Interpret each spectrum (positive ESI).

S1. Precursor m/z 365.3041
very strong, above 60% of base peak: [137.0958 [C9H13O+]]
strong, 25-60%: [123.0792 [C8H11O+]]
medium, 5-25%: [81.0323 [C5H5O+]	95.0489 [C6H7O+]	95.0855 [C7H11+]	109.1006 [C8H13+]	138.0992	141.0904 [C8H13O2+]	151.1109 [C10H15O+]	155.1062 [C9H15O2+]	165.1279 [C11H17O+]]
weak, below 5%: [107.0478 [C7H7O+]]
Call: C23H41O3+; most likely C23H40O3 as [M+H]+. No structure assigned. tR 16.3 min.
Possible structures for C23H40O3 [M+H]+ (probability): 4-hydroxy-6-(11-methylheptadecyl)-pyran-2-one, CCCCCCC(C)CCCCCCCCCCc1cc(O)cc(=O)o1, p=0.13; 4-hydroxy-5-methyl-6-heptadecylpyran-2-one, CCCCCCCCCCCCCCCCCc1oc(=O)cc(O)c1C, p=0.10; Plakorsin A, CCCCCCCCCCCCCCCCc1ccc(CC(=O)OC)o1, p=0.08; CCCCCc1cc(C)c(CCCCCCCCCCCCC(=O)O)o1, p=0.05; not listed, p=0.64

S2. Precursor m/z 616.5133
very strong, above 60% of base peak: [309.2434 [C19H33O3+]	313.2739 [C19H37O3+]]
strong, 25-60%: [495.4053	547.4739]
medium, 5-25%: [95.0854 [C7H11+]	109.1007 [C8H13+]	235.2050 [C16H27O+]	239.2368 [C16H31O+]	310.2452	314.2772	496.4102	548.4779]
Call: Tentative composition C35H70NO7+. tR 16.4 min.

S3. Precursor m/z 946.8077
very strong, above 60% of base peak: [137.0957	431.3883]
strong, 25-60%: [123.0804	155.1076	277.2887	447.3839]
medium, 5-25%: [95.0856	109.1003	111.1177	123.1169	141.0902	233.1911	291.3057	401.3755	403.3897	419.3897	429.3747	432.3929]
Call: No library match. No formula scored well. Small ions: 111.1177 C8H15+. tR 16.4 min.

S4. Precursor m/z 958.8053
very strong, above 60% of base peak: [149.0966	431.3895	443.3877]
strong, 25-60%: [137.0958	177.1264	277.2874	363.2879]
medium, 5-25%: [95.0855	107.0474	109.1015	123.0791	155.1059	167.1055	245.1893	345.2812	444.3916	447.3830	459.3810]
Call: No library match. No formula scored well. Small ions: 109.1015 C8H13+. tR 16.4 min.

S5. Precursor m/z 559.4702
very strong, above 60% of base peak: [425.3777 [C30H49O+]]
strong, 25-60%: [253.2156 [C16H29O2+]	443.3908 [C30H51O2+]]
medium, 5-25%: [197.1908 [C13H25O+]	201.1663	203.1796 [C15H23+]	269.2257 [C20H29+]	407.3661	426.3820	444.3925	559.4678 [C36H63O4+ precursor]]
weak, below 5%: [95.0851 [C7H11+]]
Call: Tentative composition C36H63O4+. tR 16.4 min.

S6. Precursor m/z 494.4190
very strong, above 60% of base peak: [151.1115 [C10H15O+]]
strong, 25-60%: [123.0796 [C8H11O+]	459.3850 [C30H51O3+ (loss of H2O + NH3)]]
medium, 5-25%: [95.0480 [C6H7O+]	95.0857 [C7H11+]	149.0956 [C10H13O+]	152.1149	167.1051 [C10H15O2+]	177.1262 [C12H17O+]	309.2807 [C20H37O2+]	443.3873	460.3880	477.3947 [C30H53O4+ (loss of NH3)]]
weak, below 5%: [107.0502 [C7H7O+]	169.1211 [C10H17O2+]	365.3013 [C23H41O3+]	415.3953 [C29H51O+ (loss of CH5NO3)]]
Call: Tentative composition C30H56NO4+. tR 16.4 min.

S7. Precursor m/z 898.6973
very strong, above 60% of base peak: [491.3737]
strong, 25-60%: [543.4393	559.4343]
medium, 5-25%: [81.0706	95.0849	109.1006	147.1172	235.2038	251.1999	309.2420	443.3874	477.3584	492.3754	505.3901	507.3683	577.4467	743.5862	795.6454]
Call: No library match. No formula scored well. Small ions: 81.0706 C6H9+. tR 16.4 min.

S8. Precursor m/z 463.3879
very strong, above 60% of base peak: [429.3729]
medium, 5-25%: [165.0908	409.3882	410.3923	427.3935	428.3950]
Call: Tentative composition C31H52NaO+. Another ion of the same compound would help confirm this. Some main peaks are unassigned, so the spectrum may be mixed. tR 16.5 min.

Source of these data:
Organism or sample type: Euphorbia milii
Instrument: Maxis II q-TOF
Preparation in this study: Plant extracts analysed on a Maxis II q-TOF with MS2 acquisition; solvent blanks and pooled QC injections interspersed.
Study: Various plant parts
Repository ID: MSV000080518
